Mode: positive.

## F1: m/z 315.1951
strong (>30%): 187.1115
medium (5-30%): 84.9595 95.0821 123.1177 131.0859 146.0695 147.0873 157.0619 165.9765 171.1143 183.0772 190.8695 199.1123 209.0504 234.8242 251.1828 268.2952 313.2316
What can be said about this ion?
[M+H]+ of C20H26O3; a weak lead is CC(C)c1ccc2c(c1)C(=O)CC1C(C)(C(=O)O)CCCC21C or something close to it. Retention 6.2 min.
Candidates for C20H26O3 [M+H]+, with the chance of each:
- CC(C)c1ccc2c(c1)C(=O)CC1C(C)(C(=O)O)CCCC21C 0.22
- other 0.78
Peaks:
- 131.0859 C10H11+
- 187.1115 C13H15O+
- 199.1123 C14H15O+

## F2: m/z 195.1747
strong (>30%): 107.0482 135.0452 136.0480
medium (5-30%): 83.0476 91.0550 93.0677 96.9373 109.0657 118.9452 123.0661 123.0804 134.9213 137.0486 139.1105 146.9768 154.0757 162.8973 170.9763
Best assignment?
Best ion formula, uncertain: C13H23O+. Some main peaks are unassigned, so the spectrum may be mixed. Retention 6.2 min.

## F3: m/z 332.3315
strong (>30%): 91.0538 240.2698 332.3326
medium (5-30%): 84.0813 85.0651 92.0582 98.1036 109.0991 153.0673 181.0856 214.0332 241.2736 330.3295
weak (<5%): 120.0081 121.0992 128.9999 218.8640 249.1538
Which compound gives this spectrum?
[M]+ of C23H42N; probably Benzyl-dimethyl-tetradecylammonium, CCCCCCCCCCCCCC[N+](C)(C)Cc1ccccc1 or a near isomer. Likely class: Benzene and substituted derivatives. A better scan would help confirm this. Retention 6.2 min.
Candidates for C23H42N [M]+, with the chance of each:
- Benzyl-dimethyl-tetradecylammonium, CCCCCCCCCCCCCC[N+](C)(C)Cc1ccccc1 0.35
- benzyl-dodecyl-methyl-propylazanium, CCCCCCCCCCCC[N+](C)(CCC)Cc1ccccc1 0.03
- other 0.62
Peaks:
- 84.0813 C5H10N+
- 91.0538 C7H7+
- 240.2698 C16H34N+
- 332.3326 C23H42N+ (precursor)

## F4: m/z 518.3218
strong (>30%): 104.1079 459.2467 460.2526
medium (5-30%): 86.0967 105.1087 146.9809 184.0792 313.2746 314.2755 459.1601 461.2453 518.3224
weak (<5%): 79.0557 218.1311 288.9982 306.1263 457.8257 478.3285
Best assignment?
Ion formula C24H50NNaO7P+; adduct and structure open. A better scan would help confirm this. Retention 6.2 min.

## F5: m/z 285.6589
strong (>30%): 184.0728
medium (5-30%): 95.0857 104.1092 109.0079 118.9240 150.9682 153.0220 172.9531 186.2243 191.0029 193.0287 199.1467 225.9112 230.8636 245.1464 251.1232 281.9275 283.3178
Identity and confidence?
No confident formula. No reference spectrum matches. Retention 6.2 min.

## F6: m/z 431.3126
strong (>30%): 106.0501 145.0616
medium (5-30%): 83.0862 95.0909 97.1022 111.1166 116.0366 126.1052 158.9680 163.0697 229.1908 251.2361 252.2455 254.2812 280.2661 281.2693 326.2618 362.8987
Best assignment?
Best ion formula, uncertain: C22H43N2O6+. A better scan would help confirm this. Retention 6.3 min.
Peaks:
- 83.0862 C6H11+
- 106.0501 C3H8NO3+
- 111.1166 C8H15+
- 116.0366 C7H4N2+•
- 145.0616 C5H9N2O3+
- 229.1908 C12H25N2O2+
- 251.2361 C17H31O+

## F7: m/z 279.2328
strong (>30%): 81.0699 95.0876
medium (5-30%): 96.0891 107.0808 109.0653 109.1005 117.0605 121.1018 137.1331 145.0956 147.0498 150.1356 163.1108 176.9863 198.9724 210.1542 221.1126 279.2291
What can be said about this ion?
Ion formula C18H31O2+; adduct and structure open. Some main peaks are unassigned, so the spectrum may be mixed. Retention 6.3 min.

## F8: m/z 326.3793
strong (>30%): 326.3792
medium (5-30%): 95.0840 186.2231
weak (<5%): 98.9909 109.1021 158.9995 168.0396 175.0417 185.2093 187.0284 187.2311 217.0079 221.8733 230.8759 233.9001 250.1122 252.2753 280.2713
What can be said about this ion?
Ion formula C22H48N+; adduct and structure open. A better scan would help confirm this. Retention 6.3 min.

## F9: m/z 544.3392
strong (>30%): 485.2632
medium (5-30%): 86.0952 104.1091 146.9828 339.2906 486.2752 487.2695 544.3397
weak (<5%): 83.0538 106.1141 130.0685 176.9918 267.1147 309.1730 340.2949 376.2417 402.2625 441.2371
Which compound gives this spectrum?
Tentatively the lipid LPC 18:1 (C26H52NO7P, [M+Na]+). Retention 6.4 min.
Peaks:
- 339.2906 C21H39O3+
- 485.2632 C23H43NaO7P+
- 544.3397 C26H52NNaO7P+ (precursor)

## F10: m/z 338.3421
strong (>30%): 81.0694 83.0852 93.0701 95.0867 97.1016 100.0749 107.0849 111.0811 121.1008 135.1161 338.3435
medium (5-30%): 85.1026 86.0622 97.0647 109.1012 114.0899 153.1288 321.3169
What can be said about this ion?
Likely formula C22H43NO ([M+H]+, ion C22H44NO+). Likely class: Fatty Acyls. Retention 6.4 min.
Peaks:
- 81.0694 C6H9+
- 83.0852 C6H11+
- 93.0701 C7H9+
- 97.0647 C6H9O+
- 97.1016 C7H13+
- 100.0749 C5H10NO+
- 107.0849 C8H11+
- 109.1012 C8H13+
- 111.0811 C7H11O+
- 121.1008 C9H13+
- 135.1161 C10H15+
- 338.3435 C22H44NO+ (precursor)

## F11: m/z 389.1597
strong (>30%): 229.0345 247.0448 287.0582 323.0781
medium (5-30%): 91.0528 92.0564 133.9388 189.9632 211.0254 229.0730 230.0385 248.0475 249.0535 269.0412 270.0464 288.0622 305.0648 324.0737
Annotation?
Ranked ion formulas (unconfirmed): C20H23F2N4S+, score 0.87. If right, neutral C20H22F2N4S, [M+H]+. Under C20H23F2N4S+: fragments: 305.0648 C14H11F2N4S+, 247.0448 C11H8FN4S+, 229.0345 C8H7F2N4S+. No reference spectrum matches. Retention 6.4 min.

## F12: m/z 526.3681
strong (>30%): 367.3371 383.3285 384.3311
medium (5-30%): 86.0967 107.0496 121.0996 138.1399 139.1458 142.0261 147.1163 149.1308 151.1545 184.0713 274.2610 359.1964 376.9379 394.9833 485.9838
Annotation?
Best ion formula, uncertain: C26H57NO5PS+. A better scan would help confirm this. Retention 6.4 min.
Candidates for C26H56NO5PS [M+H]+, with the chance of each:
- CCCCCCCCCCCCCCCCSCC(COC)COP(=O)([O-])OCC[N+](C)(C)C 0.29
- CCCCCCCCCCCCCCCCSCC(COP(=O)([O-])OCC[N+](C)(C)C)OCC 0.03
- other 0.68
Peaks:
- 86.0967 C5H12N+
- 107.0496 C7H7O+
- 142.0261 C2H9NO4P+
- 147.1163 C11H15+
- 367.3371 C24H47S+

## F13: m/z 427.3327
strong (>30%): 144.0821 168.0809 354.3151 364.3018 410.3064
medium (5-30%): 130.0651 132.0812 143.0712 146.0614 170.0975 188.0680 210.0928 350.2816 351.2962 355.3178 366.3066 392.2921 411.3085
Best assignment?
Best ion formula, uncertain: C27H43N2O2+. A better scan would help confirm this. Retention 6.4 min.
Peaks:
- 130.0651 C9H8N+
- 132.0812 C9H10N+
- 168.0809 C12H10N+
- 354.3151 C25H40N+
- 392.2921 C27H38NO+
- 410.3064 C27H40NO2+

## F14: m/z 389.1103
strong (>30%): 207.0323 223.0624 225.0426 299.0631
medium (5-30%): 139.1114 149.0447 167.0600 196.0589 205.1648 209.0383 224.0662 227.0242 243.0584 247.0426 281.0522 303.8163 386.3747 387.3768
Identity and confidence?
No confident formula. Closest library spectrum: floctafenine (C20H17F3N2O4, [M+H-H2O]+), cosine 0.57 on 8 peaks; too weak to name it. Retention 6.6 min.

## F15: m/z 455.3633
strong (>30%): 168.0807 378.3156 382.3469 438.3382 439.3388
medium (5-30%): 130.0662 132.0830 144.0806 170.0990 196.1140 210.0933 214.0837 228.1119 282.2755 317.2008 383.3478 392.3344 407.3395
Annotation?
Best ion formula, uncertain: C29H47N2O2+. A better scan would help confirm this. Retention 6.6 min.
Peaks:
- 144.0806 C10H10N+
- 168.0807 C12H10N+
- 378.3156 C27H40N+
- 382.3469 C27H44N+
- 407.3395 C28H43N2+
- 438.3382 C29H44NO2+

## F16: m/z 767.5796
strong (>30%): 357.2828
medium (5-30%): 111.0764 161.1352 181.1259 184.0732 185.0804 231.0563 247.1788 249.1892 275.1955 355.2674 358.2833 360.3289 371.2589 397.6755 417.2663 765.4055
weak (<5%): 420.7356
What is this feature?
Likely formula C48H78O7 ([M+H]+, ion C48H79O7+). Some main peaks are unassigned, so the spectrum may be mixed. Retention 6.6 min.

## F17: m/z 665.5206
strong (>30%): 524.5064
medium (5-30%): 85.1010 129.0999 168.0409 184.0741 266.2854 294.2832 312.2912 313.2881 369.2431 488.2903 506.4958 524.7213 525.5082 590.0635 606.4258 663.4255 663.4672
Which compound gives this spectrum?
Best ion formula, uncertain: C35H74N2O7P+. A better scan would help confirm this. Retention 6.7 min.
Peaks:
- 85.1010 C6H13+
- 168.0409 C4H11NO4P+
- 184.0741 C5H15NO4P+
- 266.2854 C18H36N+
- 312.2912 C19H38NO2+
- 313.2881 C23H37+

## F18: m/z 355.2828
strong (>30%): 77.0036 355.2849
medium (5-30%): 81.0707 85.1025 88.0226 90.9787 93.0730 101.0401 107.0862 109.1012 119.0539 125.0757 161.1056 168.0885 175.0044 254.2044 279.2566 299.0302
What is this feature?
Best ion formula, uncertain: C21H39O4+. A better scan would help confirm this. Retention 6.7 min.

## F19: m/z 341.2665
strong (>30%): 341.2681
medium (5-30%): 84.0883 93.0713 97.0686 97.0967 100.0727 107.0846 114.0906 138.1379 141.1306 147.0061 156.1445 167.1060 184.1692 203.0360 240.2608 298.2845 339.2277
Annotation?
Best ion formula, uncertain: C20H37O4+. A better scan would help confirm this. Retention 6.7 min.

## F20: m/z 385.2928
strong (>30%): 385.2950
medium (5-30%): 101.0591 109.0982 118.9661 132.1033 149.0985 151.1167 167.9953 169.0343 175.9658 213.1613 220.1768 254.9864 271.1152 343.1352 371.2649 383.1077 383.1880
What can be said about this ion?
Reads as siloxane background ion. A better scan would help confirm this. Retention 6.7 min.

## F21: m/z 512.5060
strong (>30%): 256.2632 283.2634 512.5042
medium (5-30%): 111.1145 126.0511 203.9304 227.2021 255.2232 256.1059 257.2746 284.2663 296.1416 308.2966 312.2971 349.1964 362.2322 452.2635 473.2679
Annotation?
Ion formula C32H66NO3+; adduct and structure open. A better scan would help confirm this. Retention 6.8 min.
Peaks:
- 256.2632 C16H34NO+
- 283.2634 C18H35O2+
- 512.5042 C32H66NO3+ (precursor)

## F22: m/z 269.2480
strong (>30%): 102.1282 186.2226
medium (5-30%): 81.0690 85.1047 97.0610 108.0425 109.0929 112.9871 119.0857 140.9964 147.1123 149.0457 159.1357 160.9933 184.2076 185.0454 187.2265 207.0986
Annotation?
Ion formula C17H33O2+; adduct and structure open. A better scan would help confirm this. Some main peaks are unassigned, so the spectrum may be mixed. Retention 6.8 min.

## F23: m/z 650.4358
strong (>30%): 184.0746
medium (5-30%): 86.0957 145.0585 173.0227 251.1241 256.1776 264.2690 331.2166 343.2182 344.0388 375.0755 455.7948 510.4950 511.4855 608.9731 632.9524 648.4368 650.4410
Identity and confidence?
Tentatively the lipid PC 25:1;O (C33H64NO9P, [M+H]+). A better scan would help confirm this. Retention 6.8 min.
Peaks:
- 86.0957 C5H12N+
- 184.0746 C12H10NO+
- 264.2690 C18H34N+
- 650.4410 C33H65NO9P+ (precursor)

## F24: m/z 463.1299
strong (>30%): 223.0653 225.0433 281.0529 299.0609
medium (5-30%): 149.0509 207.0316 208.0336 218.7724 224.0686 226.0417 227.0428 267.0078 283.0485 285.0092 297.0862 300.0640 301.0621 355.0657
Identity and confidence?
No confident formula. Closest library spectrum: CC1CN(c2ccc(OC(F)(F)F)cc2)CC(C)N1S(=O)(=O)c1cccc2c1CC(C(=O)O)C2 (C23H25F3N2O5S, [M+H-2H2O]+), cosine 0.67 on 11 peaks; too weak to name it. Retention 6.8 min.

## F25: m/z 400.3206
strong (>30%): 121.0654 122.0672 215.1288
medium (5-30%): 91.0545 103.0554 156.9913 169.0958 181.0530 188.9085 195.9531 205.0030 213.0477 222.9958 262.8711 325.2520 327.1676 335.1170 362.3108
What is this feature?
Ion formula C26H42NO2+; adduct and structure open. A better scan would help confirm this. Retention 6.9 min.

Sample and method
Source given for the study: multiple bacteria species
Acquired on: maXis
Study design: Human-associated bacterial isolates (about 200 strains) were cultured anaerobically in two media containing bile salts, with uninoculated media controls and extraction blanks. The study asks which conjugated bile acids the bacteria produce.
Medium: fecal culture medium with bile salts
Time: 72 h anaerobic incubation
Material: bacterial culture
Method: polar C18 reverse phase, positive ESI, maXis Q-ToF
Extract: methanol
Title: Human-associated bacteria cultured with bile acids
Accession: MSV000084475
